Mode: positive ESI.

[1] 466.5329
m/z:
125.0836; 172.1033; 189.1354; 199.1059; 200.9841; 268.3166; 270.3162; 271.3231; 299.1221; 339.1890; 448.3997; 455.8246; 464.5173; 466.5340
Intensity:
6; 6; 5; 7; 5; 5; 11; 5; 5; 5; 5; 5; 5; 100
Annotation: Tentative composition C32H68N+. A better scan would help confirm this. It comes off at 540 s.

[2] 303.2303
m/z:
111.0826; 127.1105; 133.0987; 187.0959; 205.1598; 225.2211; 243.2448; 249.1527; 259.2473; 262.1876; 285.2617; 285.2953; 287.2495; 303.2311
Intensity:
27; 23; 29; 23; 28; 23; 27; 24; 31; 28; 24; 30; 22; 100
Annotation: Tentative composition C20H31O2+. A better scan would help confirm this. Some main peaks are unassigned, so the spectrum may be mixed. It comes off at 455 s.

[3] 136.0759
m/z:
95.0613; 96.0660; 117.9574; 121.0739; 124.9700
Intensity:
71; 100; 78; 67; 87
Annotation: The ion is C8H10NO+. It comes off at 581 s.

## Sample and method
Species: Homo sapiens
Mass spectrometer: maXis
Preparation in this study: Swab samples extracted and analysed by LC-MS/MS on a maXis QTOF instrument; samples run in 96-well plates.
Sample metadata: material: skin of right hand
Study: Amazon skin and environmental samples
MassIVE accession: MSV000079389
